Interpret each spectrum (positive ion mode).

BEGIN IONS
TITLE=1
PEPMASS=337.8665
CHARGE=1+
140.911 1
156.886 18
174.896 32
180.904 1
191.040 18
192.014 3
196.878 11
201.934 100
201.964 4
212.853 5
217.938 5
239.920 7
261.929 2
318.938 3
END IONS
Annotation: Likely inorganic or metal-containing ion. It comes off at 15 s.

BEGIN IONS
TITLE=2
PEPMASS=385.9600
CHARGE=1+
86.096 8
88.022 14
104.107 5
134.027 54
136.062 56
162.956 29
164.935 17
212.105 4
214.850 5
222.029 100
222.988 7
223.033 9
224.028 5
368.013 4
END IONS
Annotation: Small ions: 136.062 C5H6N5+, 104.107 C5H14NO+, 86.096 C5H12N+. Commonly read as 136.062 (protonated adenine), though other structures fit. No formula scored well. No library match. It comes off at 16 s.

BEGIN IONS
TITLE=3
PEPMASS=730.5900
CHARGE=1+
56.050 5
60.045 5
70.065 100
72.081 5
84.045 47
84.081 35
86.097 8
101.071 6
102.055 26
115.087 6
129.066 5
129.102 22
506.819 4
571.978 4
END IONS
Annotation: Small ions: 129.102 C6H13N2O+, 115.087 C5H11N2O+, 102.055 C4H8NO2+, 101.071 C4H9N2O+, 86.097 C5H12N+, 84.081 C5H10N+, 84.045 C4H6NO+, 72.081 C4H10N+, 70.065 C4H8N+. Commonly read as 84.081 (lysine or pipecolate immonium), 84.045 (glutamate or glutamine fragment), 70.065 (proline immonium), though other structures fit. No formula scored well. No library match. It comes off at 180 s.

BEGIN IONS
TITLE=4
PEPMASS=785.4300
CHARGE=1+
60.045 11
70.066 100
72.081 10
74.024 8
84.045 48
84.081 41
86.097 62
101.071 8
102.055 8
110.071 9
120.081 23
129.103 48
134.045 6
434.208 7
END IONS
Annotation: Small ions: 129.103 C6H13N2O+, 120.081 C8H10N+, 110.071 C5H8N3+, 102.055 C4H8NO2+, 101.071 C4H9N2O+, 86.097 C5H12N+, 84.081 C5H10N+, 84.045 C4H6NO+, 74.024 C2H4NO2+, 72.081 C4H10N+, 70.066 C4H8N+, 60.045 C2H6NO+. Commonly read as 120.081 (phenylalanine immonium), 86.097 (leucine or isoleucine immonium), 84.081 (lysine or pipecolate immonium), though other structures fit. No formula scored well. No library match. It comes off at 217 s.

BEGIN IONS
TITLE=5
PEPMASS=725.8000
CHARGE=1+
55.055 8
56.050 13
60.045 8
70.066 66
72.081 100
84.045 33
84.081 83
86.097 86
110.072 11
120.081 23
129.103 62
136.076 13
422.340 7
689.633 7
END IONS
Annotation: Small ions: 136.076 C8H10NO+, 129.103 C6H13N2O+, 120.081 C8H10N+, 110.072 C5H8N3+, 86.097 C5H12N+, 84.081 C5H10N+, 84.045 C4H6NO+, 72.081 C4H10N+, 70.066 C4H8N+, 60.045 C2H6NO+, 56.050 C3H6N+, 55.055 C4H7+. Commonly read as 120.081 (phenylalanine immonium), 86.097 (leucine or isoleucine immonium), 84.081 (lysine or pipecolate immonium), though other structures fit. No formula scored well. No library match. It comes off at 236 s.

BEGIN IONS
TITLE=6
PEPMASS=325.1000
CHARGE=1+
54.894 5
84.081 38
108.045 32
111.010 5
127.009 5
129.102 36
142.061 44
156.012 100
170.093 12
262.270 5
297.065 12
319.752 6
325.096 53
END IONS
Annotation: Small ions: 129.102 C6H13N2O+, 108.045 C6H6NO+, 84.081 C5H10N+. Commonly read as 84.081 (lysine or pipecolate immonium), though other structures fit. No formula scored well. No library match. It comes off at 244 s.

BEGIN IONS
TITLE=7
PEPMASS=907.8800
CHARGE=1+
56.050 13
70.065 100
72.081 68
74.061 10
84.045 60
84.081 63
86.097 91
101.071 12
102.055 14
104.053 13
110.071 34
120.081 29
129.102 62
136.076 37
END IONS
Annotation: Small ions: 136.076 C8H10NO+, 129.102 C6H13N2O+, 120.081 C8H10N+, 110.071 C5H8N3+, 102.055 C4H8NO2+, 101.071 C4H9N2O+, 86.097 C5H12N+, 84.081 C5H10N+, 84.045 C4H6NO+, 74.061 C3H8NO+, 72.081 C4H10N+, 70.065 C4H8N+, 56.050 C3H6N+. Commonly read as 136.076 (tyrosine immonium), 120.081 (phenylalanine immonium), 110.071 (histidine immonium), though other structures fit. No formula scored well. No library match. It comes off at 247 s.

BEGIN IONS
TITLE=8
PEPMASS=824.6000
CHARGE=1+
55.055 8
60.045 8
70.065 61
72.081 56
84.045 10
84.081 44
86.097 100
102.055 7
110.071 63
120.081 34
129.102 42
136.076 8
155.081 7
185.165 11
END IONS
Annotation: Small ions: 155.081 C7H11N2O2+, 136.076 C8H10NO+, 129.102 C6H13N2O+, 120.081 C8H10N+, 110.071 C5H8N3+, 102.055 C4H8NO2+, 86.097 C5H12N+, 84.081 C5H10N+, 84.045 C4H6NO+, 72.081 C4H10N+, 70.065 C4H8N+, 60.045 C2H6NO+, 55.055 C4H7+. Commonly read as 120.081 (phenylalanine immonium), 110.071 (histidine immonium), 86.097 (leucine or isoleucine immonium), though other structures fit. No formula scored well. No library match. It comes off at 267 s.

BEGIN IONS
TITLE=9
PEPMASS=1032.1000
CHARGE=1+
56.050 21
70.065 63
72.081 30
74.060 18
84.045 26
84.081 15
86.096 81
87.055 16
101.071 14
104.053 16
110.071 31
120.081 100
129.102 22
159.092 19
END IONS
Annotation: Small ions: 159.092 C10H11N2+, 129.102 C6H13N2O+, 120.081 C8H10N+, 110.071 C5H8N3+, 101.071 C4H9N2O+, 87.055 C3H7N2O+, 86.096 C5H12N+, 84.081 C5H10N+, 84.045 C4H6NO+, 74.060 C3H8NO+, 72.081 C4H10N+, 70.065 C4H8N+, 56.050 C3H6N+. Commonly read as 159.092 (tryptophan immonium), 120.081 (phenylalanine immonium), 110.071 (histidine immonium), though other structures fit. No formula scored well. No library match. It comes off at 270 s.

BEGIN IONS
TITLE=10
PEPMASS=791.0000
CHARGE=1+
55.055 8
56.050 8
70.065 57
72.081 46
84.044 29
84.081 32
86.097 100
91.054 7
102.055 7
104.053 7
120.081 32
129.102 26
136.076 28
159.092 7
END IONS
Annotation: Small ions: 136.076 C8H10NO+, 129.102 C6H13N2O+, 120.081 C8H10N+, 102.055 C4H8NO2+, 91.054 C7H7+, 86.097 C5H12N+, 84.081 C5H10N+, 84.044 C4H6NO+, 72.081 C4H10N+, 70.065 C4H8N+, 56.050 C3H6N+, 55.055 C4H7+. Commonly read as 136.076 (tyrosine immonium), 120.081 (phenylalanine immonium), 86.097 (leucine or isoleucine immonium), though other structures fit. No formula scored well. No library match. It comes off at 292 s.

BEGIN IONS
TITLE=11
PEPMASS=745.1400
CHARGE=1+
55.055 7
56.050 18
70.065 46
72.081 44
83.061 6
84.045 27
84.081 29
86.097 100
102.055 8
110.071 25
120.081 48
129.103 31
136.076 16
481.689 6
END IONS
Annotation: Small ions: 136.076 C8H10NO+, 129.103 C6H13N2O+, 120.081 C8H10N+, 110.071 C5H8N3+, 102.055 C4H8NO2+, 86.097 C5H12N+, 84.081 C5H10N+, 84.045 C4H6NO+, 83.061 C4H7N2+, 72.081 C4H10N+, 70.065 C4H8N+, 56.050 C3H6N+, 55.055 C4H7+. Commonly read as 136.076 (tyrosine immonium), 120.081 (phenylalanine immonium), 110.071 (histidine immonium), though other structures fit. No formula scored well. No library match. It comes off at 293 s.

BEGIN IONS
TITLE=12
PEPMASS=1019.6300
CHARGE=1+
55.055 7 C4H7+
70.065 50 C4H8N+
72.081 51 C4H10N+
84.045 40 C4H6NO+
84.081 50 C5H10N+
86.097 100 C5H12N+
101.071 6 C4H9N2O+
102.055 6 C4H8NO2+
110.071 28
120.081 41 C8H10N+
129.102 31 C6H13N2O+
136.076 25 C8H10NO+
159.092 7 C10H11N2+
444.666 6
END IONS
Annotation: A weak lead: PC 16:0, C24H48NO8P, [2M+H]+. This ion alone may not settle the call. It comes off at 296 s.

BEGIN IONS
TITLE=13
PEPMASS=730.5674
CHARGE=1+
57.070 9 C4H9+
71.086 20 C5H11+
73.065 6 C4H9O+
85.101 11 C6H13+
87.044 6 C4H7O2+
89.060 100 C4H9O2+
133.086 42 C6H13O3+
169.211 6
177.113 10 C8H17O4+
180.111 5
494.864 6
696.888 6
714.069 7
717.268 6
END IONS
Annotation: Tentatively CCCCCCCCCCCCCCCOCCOCCOCCOCCOCCOCCOCCOCCOCCOCCOCCO or a related isomer (C37H76O12, [M+NH4]+). Class: Organooxygen compounds. It comes off at 484 s.
Chance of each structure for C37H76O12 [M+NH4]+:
  CCCCCCCCCCCCCCCOCCOCCOCCOCCOCCOCCOCCOCCOCCOCCOCCO: 0.52
  something else: 0.48

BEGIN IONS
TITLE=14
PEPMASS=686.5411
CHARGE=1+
57.070 28 C4H9+
71.086 26 C5H11+
73.065 7 C4H9O+
83.086 6 C6H11+
85.101 19 C6H13+
87.044 9 C4H7O2+
89.060 100 C4H9O2+
133.086 40 C6H13O3+
157.973 4
177.112 7 C8H17O4+
222.095 5
359.754 5
601.586 4
650.918 5
END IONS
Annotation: Tentatively CCCCCCCCCCCCCCCOCCOCCOCCOCCOCCOCCOCCOCCOCCOCCO or a related isomer (C35H72O11, [M+NH4]+). Class: Organooxygen compounds. It comes off at 486 s.
Chance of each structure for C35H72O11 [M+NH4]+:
  CCCCCCCCCCCCCCCOCCOCCOCCOCCOCCOCCOCCOCCOCCOCCO: 0.40
  something else: 0.60

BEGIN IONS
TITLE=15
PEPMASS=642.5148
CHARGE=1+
57.070 19 C4H9+
71.086 31 C5H11+
73.065 4
85.101 8 C6H13+
87.044 5 C4H7O2+
89.060 100 C4H9O2+
117.090 5 C6H13O2+
133.086 54 C6H13O3+
162.209 4
177.112 14 C8H17O4+
178.932 4
192.128 4
299.293 5
309.777 4
END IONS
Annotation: Tentatively CCCCCCCCCCCCCCCOCCOCCOCCOCCOCCOCCOCCOCCOCCO or a related isomer (C33H68O10, [M+NH4]+). Class: Organooxygen compounds. It comes off at 488 s.
Chance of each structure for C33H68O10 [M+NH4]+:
  CCCCCCCCCCCCCCCOCCOCCOCCOCCOCCOCCOCCOCCOCCO: 0.58
  something else: 0.42

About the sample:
Organism or sample type: Mus musculus
Instrument: Q Exactive
Preparation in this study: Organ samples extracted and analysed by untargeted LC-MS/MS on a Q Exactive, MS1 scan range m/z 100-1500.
Sex: female
Material: brain
Title: ABX 3D Mouse Plates 22-28
Repository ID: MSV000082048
